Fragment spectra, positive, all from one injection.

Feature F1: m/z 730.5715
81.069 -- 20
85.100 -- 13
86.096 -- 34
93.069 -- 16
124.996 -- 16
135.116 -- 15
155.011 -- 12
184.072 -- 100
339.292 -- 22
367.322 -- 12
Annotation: Ion formula probably C41H81NO7P+. Class: Glycerophospholipids. Observed at 3.8 min.
Assigned peaks: 135.116 C10H15+; 93.069 C7H9+; 86.096 C5H12N+; 85.100 C6H13+; 81.069 C6H9+

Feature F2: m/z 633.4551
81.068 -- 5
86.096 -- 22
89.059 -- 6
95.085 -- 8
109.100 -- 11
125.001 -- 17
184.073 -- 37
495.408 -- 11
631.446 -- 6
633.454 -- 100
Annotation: Tentatively the lipid LPC 25:3 or its isomer PC O-25:3 (C33H62NO7P, [M+NH4]+). This scan alone may not settle the call. Observed at 3.8 min.
Assigned peaks: 633.454 precursor; 109.100 C8H13+; 95.085 C7H11+; 86.096 C5H12N+; 81.068 C6H9+

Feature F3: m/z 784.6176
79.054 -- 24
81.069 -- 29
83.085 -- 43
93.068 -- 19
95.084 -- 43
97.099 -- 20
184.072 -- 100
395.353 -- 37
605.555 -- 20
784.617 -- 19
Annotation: Ion formula probably C45H87NO7P+. Observed at 7.6 min.
Assigned peaks: 784.617 precursor; 605.555 C36H78O4P+ loss of C9H9NO3; 97.099 C7H13+; 95.084 C7H11+; 93.068 C7H9+; 83.085 C6H11+; 81.069 C6H9+; 79.054 C6H7+

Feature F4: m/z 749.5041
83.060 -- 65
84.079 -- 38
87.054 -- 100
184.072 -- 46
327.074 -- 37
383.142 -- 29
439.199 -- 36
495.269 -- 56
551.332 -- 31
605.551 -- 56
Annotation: Small ions: 87.054 C3H7N2O+, 84.079 C5H10N+. Observed at 7.1 min.

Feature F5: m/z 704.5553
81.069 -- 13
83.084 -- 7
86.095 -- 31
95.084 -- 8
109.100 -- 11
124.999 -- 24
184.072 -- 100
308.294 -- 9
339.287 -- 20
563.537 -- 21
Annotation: Ion formula probably C39H79NO7P+. Class: Glycerophospholipids. Observed at 4.1 min.
Assigned peaks: 563.537 C37H71O3+ loss of C2H8NO4P; 339.287 C21H39O3+; 308.294 C20H38NO+; 109.100 C8H13+; 95.084 C7H11+; 86.095 C5H12N+; 83.084 C6H11+; 81.069 C6H9+

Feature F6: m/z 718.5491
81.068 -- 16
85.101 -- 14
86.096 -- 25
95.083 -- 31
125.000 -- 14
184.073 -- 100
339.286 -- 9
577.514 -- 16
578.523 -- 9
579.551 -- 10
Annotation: Small ions: 86.096 C5H12N+, 85.101 C6H13+. Observed at 6.5 min.

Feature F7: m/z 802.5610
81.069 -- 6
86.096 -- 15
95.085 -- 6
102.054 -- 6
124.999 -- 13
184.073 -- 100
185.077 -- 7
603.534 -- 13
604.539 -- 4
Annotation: Small ions: 102.054 C4H8NO2+, 95.085 C7H11+, 86.096 C5H12N+. Observed at 5.9 min.

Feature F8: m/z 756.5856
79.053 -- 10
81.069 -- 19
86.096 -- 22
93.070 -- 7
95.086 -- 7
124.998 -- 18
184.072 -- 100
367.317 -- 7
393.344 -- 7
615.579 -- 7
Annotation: Candidate ion formulas, none certain: C43H83NO7P+ 0.19. Small ions: 95.086 C7H11+, 93.070 C7H9+, 86.096 C5H12N+. Observed at 4.3 min.

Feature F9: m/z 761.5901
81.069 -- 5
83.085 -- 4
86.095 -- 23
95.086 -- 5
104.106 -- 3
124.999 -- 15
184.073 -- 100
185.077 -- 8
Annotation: Small ions: 95.086 C7H11+, 86.095 C5H12N+. Observed at 6.2 min.

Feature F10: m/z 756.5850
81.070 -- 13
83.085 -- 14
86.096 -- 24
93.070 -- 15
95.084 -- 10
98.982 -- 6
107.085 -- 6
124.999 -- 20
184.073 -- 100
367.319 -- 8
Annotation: Ion formula probably C43H83NO7P+. Observed at 5.0 min.
Assigned peaks: 367.319 C23H43O3+; 107.085 C8H11+; 98.982 H4O4P+; 95.084 C7H11+; 93.070 C7H9+; 86.096 C5H12N+; 83.085 C6H11+; 81.070 C6H9+

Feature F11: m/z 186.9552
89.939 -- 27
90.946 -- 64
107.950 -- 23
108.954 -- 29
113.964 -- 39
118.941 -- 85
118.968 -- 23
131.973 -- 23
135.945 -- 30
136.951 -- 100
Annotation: Likely inorganic or metal-containing ion. This scan alone may not settle the call. Observed at 9.7 min.

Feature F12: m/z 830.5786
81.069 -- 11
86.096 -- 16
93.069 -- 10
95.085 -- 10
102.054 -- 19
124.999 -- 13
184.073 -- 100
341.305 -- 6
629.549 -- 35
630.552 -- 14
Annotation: Small ions: 102.054 C4H8NO2+, 86.096 C5H12N+. Observed at 6.2 min.

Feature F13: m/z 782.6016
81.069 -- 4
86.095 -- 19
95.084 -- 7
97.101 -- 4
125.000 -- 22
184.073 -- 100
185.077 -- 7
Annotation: Ion formula probably C45H85NO7P+. Observed at 5.5 min.
Assigned peaks: 95.084 C7H11+; 86.095 C5H12N+; 81.069 C6H9+

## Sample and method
The study covers: Mus musculus, Trypanosoma cruzi
Mass spectrometer: maXis
Preparation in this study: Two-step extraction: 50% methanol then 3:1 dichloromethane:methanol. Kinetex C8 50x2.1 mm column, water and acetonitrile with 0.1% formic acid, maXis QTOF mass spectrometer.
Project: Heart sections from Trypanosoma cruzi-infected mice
